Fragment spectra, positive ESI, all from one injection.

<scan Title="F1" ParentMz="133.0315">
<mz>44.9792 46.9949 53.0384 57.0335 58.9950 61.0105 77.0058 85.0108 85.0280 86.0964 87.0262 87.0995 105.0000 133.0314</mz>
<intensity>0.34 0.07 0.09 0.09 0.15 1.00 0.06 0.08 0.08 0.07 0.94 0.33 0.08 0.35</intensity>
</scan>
C5H9O2S+; most likely C5H8O2S as [M+H]+. No structure assigned. The spectrum may be mixed. tR 994 s. Collision energy 50.
Chance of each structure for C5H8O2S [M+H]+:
3-methylsulfanyloxolan-2-one, CSC1CCOC1=O (0.19)
something else (0.81)
Annotated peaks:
m/z 44.9792 CHS+ (loss of C4H8O2)
m/z 46.9949 CH3S+ (loss of C4H6O2)
m/z 53.0384 C4H5+ (loss of CH4O2S)
m/z 57.0335 C3H5O+ (loss of C2H4OS)
m/z 58.9950 C2H3S+ (loss of C3H6O2)
m/z 61.0105 C2H5S+ (loss of C3H4O2)
m/z 77.0058 C2H5OS+ (loss of C3H4O)
m/z 85.0108 C4H5S+ (loss of CH4O2)
m/z 85.0280 C4H5O2+ (loss of CH4S)
m/z 87.0262 C4H7S+ (loss of CH2O2)
m/z 105.0000 C3H5O2S+ (loss of C2H4)
m/z 133.0314 precursor

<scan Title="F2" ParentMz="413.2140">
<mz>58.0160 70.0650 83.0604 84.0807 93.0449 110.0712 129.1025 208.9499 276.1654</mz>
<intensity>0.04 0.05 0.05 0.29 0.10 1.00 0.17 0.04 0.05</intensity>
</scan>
[M+H]+ of C17H28N6O6; a weak lead is NCCCCC(NC(=O)C(N)Cc1cnc[nH]1)C(=O)NC(CCC(=O)O)C(=O)O or something close to it. Likely class: Polypeptides. tR 994 s. Collision energy 50.
Chance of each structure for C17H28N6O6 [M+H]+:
NCCCCC(NC(=O)C(N)Cc1cnc[nH]1)C(=O)NC(CCC(=O)O)C(=O)O (0.60)
something else (0.40)
Annotated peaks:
m/z 70.0650 C4H8N+
m/z 83.0604 C4H7N2+
m/z 84.0807 C5H10N+
m/z 93.0449 C5H5N2+
m/z 110.0712 C5H8N3+
m/z 129.1025 C6H13N2O+
m/z 276.1654 C10H22N5O4+ (loss of C7H7NO2)

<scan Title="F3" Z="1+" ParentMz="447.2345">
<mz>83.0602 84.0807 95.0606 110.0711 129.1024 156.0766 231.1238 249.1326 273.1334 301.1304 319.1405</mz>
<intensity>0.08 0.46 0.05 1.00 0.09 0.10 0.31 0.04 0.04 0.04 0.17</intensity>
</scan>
[M+H]+ of C21H30N6O5; probably NCCCCC(N)C(=O)NC(Cc1cnc[nH]1)C(=O)NC(Cc1ccc(O)cc1)C(=O)O or a near isomer. Likely class: Polypeptides. tR 995 s. Collision energy 50.
Chance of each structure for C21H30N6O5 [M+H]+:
NCCCCC(N)C(=O)NC(Cc1cnc[nH]1)C(=O)NC(Cc1ccc(O)cc1)C(=O)O (0.73)
something else (0.27)
Annotated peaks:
m/z 83.0602 C4H7N2+
m/z 84.0807 C5H10N+
m/z 95.0606 C5H7N2+
m/z 110.0711 C5H8N3+
m/z 129.1024 C6H13N2O+
m/z 156.0766 C6H10N3O2+
m/z 231.1238 C12H15N4O+
m/z 273.1334 C14H17N4O2+ (loss of C7H14N2O3)
m/z 319.1405 C15H19N4O4+ (loss of C6H12N2O)

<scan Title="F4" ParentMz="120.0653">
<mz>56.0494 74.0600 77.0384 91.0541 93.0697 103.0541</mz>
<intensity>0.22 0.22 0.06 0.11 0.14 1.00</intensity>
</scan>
The ion is C4H10NO3+. tR 995 s. Collision energy 50.

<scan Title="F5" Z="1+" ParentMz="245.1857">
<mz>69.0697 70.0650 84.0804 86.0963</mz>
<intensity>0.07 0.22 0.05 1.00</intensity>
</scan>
[M+H]+ of C12H24N2O3; a weak lead is H-Leu-Ile-OH, CCC(C)C(NC(=O)C(N)CC(C)C)C(=O)O or something close to it. Likely class: Carboxylic acids and derivatives. tR 995 s. Collision energy 50.
Annotated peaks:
m/z 69.0697 C5H9+ (loss of C7H16N2O3)
m/z 70.0650 C4H8N+ (loss of C8H17NO3)
m/z 84.0804 C5H10N+ (loss of C7H15NO3)
m/z 86.0963 C5H12N+ (loss of C7H13NO3)

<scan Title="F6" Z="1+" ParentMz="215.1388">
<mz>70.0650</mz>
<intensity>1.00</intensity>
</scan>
[M+H]+ of C10H18N2O3; probably H-Pro-Val-OH, CC(C)C(NC(=O)C1CCCN1)C(=O)O or a near isomer. Likely class: Carboxylic acids and derivatives. tR 996 s. Collision energy 50.
Chance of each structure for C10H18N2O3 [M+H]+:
H-Pro-Val-OH, CC(C)C(NC(=O)C1CCCN1)C(=O)O (0.77)
something else (0.23)
Annotated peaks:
m/z 70.0650 C4H8N+ (loss of C6H11NO3)

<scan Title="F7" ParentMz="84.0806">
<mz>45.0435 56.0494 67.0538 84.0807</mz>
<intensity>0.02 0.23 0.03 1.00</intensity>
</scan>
C5H10N+; most likely C5H9N as [M+H]+. No structure assigned. tR 996 s. Collision energy 50.
Chance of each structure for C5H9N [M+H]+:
2-Methylbutyronitrile, CCC(C)C#N (0.32)
something else (0.68)
Annotated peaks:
m/z 56.0494 C3H6N+ (loss of C2H4)
m/z 67.0538 C5H7+ (loss of NH3)
m/z 84.0807 precursor

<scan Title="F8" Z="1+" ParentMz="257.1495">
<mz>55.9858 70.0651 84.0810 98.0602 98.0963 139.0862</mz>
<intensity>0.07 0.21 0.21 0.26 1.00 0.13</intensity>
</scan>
C12H21N2O4+; most likely C12H20N2O4 as [M+H]+. No structure assigned. Likely class: Carboxylic acids and derivatives. tR 996 s. Collision energy 50.
Chance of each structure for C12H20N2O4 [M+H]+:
CCC(C)C(NC(=O)CN1CCCC1=O)C(=O)O (0.10)
CC(C)CC(NC(=O)C1CCCN1C=O)C(=O)O (in silico) (0.06)
CCC(C)C(NC(=O)C1CCCN1C=O)C(=O)O (in silico) (0.05)
CC(C)CC(NC(=O)CN1CCCC1=O)C(=O)O (0.03)
something else (0.76)
Annotated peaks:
m/z 70.0651 C4H8N+ (loss of C8H13NO4)
m/z 84.0810 C5H10N+ (loss of C7H11NO4)
m/z 98.0602 C5H8NO+ (loss of C7H13NO3)
m/z 98.0963 C6H12N+ (loss of C6H9NO4)
m/z 139.0862 C7H11N2O+ (loss of C5H10O3)

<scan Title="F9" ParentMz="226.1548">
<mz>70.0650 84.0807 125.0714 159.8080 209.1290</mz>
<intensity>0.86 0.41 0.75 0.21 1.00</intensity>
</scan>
C11H20N3O2+; most likely C11H19N3O2 as [M+H]+. No structure assigned. Likely class: Carboxylic acids and derivatives. tR 996 s. Collision energy 50.
Chance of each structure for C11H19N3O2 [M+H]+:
NCCCCC1NC(=O)C2CCCN2C1=O (0.30)
something else (0.70)
Annotated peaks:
m/z 70.0650 C4H8N+ (loss of C7H12N2O2)
m/z 84.0807 C5H10N+ (loss of C6H10N2O2)
m/z 125.0714 C6H9N2O+ (loss of C5H11NO)
m/z 209.1290 C11H17N2O2+ (loss of NH3)

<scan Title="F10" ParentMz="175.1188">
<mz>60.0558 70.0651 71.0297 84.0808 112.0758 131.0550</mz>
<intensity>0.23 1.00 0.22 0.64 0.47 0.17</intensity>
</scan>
Likely Arginine, NC(N)=NCCCC(N)C(=O)O (C6H14N4O2, [M+H]+). Likely class: Carboxylic acids and derivatives. The spectrum may be mixed. tR 996 s. Collision energy 50.
Chance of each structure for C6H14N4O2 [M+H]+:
Arginine, NC(N)=NCCCC(N)C(=O)O (0.73)
something else (0.27)
Annotated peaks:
m/z 70.0651 C4H8N+ (loss of C2H7N3O2)
m/z 84.0808 C5H10N+ (loss of CH5N3O2)

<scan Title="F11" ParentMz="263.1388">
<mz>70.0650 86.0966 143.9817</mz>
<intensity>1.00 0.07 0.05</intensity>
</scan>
Best ion formula, uncertain: C14H19N2O3+. tR 997 s. Collision energy 50.
Annotated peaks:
m/z 70.0650 C4H8N+ (loss of C10H11NO3)
m/z 86.0966 C5H12N+ (loss of C9H7NO3)

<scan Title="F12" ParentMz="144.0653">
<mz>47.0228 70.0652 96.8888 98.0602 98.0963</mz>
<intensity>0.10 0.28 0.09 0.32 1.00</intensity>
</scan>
The ion is C6H10NO3+. Some main peaks are unassigned, so the spectrum may be mixed. tR 997 s. Collision energy 50.

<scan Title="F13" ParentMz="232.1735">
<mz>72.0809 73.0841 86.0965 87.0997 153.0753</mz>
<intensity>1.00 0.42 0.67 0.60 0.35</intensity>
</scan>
[M+H]+ of C11H22N2O3; a weak lead is ValylIsoleucine, CCC(C)C(NC(=O)C(N)C(C)C)C(=O)O or something close to it. Likely class: Carboxylic acids and derivatives. What was isolated is the M+1 isotope of that ion. tR 998 s. Collision energy 50.

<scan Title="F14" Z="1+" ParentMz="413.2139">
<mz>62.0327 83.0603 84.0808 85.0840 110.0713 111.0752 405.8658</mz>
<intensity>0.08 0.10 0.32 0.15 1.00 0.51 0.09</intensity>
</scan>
[M+H]+ of C17H28N6O6; a weak lead is NCCCCC(NC(=O)C(N)Cc1cnc[nH]1)C(=O)NC(CCC(=O)O)C(=O)O or something close to it. Likely class: Polypeptides. tR 998 s. Collision energy 50.
Annotated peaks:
m/z 83.0603 C4H7N2+
m/z 84.0808 C5H10N+
m/z 110.0713 C5H8N3+

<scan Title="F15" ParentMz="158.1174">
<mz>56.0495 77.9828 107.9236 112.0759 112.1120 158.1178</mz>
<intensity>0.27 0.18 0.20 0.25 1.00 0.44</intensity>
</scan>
C8H16NO2+; most likely C8H15NO2 as [M+H]+. No structure assigned. Likely class: Carboxylic acids and derivatives. tR 998 s. Collision energy 50.
Annotated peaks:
m/z 56.0495 C3H6N+ (loss of C5H10O2)
m/z 112.0759 C6H10NO+ (loss of C2H6O)
m/z 112.1120 C7H14N+ (loss of CH2O2)
m/z 158.1178 precursor

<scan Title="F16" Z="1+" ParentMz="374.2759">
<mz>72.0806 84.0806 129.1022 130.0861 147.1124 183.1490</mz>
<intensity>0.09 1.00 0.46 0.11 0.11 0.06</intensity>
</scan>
[M+H]+ of C17H35N5O4; a weak lead is lysylvalyllysine, CC(C)C(NC(=O)C(N)CCCCN)C(=O)NC(CCCCN)C(=O)O or something close to it. Likely class: Polypeptides. tR 998 s. Collision energy 50.
Chance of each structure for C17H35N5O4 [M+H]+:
lysylvalyllysine, CC(C)C(NC(=O)C(N)CCCCN)C(=O)NC(CCCCN)C(=O)O (0.52)
something else (0.48)
Annotated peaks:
m/z 72.0806 C4H10N+
m/z 84.0806 C5H10N+
m/z 129.1022 C6H13N2O+
m/z 130.0861 C6H12NO2+
m/z 147.1124 C6H15N2O2+
m/z 183.1490 C10H19N2O+ (loss of C7H17N3O3)

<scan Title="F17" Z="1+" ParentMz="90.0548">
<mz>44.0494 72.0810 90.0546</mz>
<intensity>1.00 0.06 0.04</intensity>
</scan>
C3H8NO2+; most likely C3H7NO2 as [M+H]+. No structure assigned. tR 998 s. Collision energy 50.
Chance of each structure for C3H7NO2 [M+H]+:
Alanine, CC(N)C(=O)O (0.34)
Sarcosine, CNCC(=O)O (0.04)
beta-Alanine, NCCC(=O)O (0.04)
something else (0.58)
Annotated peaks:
m/z 44.0494 C2H6N+ (loss of CH2O2)
m/z 90.0546 precursor

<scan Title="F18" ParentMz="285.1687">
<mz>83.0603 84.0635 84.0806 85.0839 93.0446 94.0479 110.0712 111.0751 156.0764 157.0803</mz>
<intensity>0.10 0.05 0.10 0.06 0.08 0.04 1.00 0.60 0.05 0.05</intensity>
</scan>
Fragments with one fitting formula: 110.0712 C5H8N3+, 93.0446 C5H5N2+, 84.0806 C5H10N+, 83.0603 C4H7N2+. Possible markers: 110.0712 (histidine immonium). No formula scored well. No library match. The spectrum may be mixed. tR 999 s. Collision energy 50.

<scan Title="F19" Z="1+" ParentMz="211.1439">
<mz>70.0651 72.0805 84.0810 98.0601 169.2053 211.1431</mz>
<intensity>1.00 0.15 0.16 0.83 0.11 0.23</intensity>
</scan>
C11H19N2O2+; most likely C11H18N2O2 as [M+H]+. No structure assigned. Likely class: Carboxylic acids and derivatives. tR 999 s. Collision energy 50.
Chance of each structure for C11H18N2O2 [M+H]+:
Cyclo(proline-leucine), CC(C)CC1NC(=O)C2CCCN2C1=O (0.37)
something else (0.63)
Annotated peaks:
m/z 70.0651 C4H8N+ (loss of C7H11NO2)
m/z 72.0805 C4H10N+ (loss of C7H9NO2)
m/z 84.0810 C5H10N+ (loss of C6H9NO2)
m/z 98.0601 C5H8NO+ (loss of C6H11NO)
m/z 211.1431 precursor

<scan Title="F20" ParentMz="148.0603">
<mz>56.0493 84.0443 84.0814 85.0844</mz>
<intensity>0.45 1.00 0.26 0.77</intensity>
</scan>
Likely glutamic acid, NC(CCC(=O)O)C(=O)O (C5H9NO4, [M+H]+). Likely class: Carboxylic acids and derivatives. The spectrum may be mixed. tR 999 s. Collision energy 50.
Chance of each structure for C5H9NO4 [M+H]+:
glutamic acid, NC(CCC(=O)O)C(=O)O (0.89)
something else (0.11)
Annotated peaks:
m/z 56.0493 C3H6N+ (loss of C2H4O4)
m/z 84.0443 C4H6NO+ (loss of CH2O2 + H2O)

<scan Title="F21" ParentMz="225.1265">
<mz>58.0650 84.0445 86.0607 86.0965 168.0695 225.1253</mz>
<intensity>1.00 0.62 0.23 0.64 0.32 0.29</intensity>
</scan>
The ion is C8H21N2O3S+. Likely class: Organic sulfonic acids and derivatives. A better scan would help confirm this. The spectrum may be mixed. tR 999 s. Collision energy 50.
Chance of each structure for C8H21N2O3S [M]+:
3-aminopropyl-dimethyl-(3-sulfopropyl)azanium, C[N+](C)(CCCN)CCCS(=O)(=O)O (0.30)
something else (0.70)
Annotated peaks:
m/z 58.0650 C3H8N+ (loss of C5H13NO3S)
m/z 84.0445 C4H6NO+ (loss of C4H15NO2S)
m/z 86.0607 C4H8NO+ (loss of C4H13NO2S)
m/z 86.0965 C5H12N+ (loss of C3H9NO3S)
m/z 168.0695 C5H14NO3S+ (loss of C3H7N)
m/z 225.1253 precursor

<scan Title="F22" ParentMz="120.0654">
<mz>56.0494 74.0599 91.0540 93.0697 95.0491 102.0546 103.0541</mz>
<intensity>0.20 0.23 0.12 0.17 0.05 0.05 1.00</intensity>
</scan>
The ion is C4H10NO3+. The spectrum may be mixed. tR 999 s. Collision energy 50.

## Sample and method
Species: Escherichia coli
Acquired on: Thermo Orbitrap Exploris 240
Strain: clinical isolate
Material: culture supernatant
Dose: 4x MIC
Time: 2 h
This injection: timepoint: 2h; treatment: 4MIC CZA - 0MIC TGC
Project: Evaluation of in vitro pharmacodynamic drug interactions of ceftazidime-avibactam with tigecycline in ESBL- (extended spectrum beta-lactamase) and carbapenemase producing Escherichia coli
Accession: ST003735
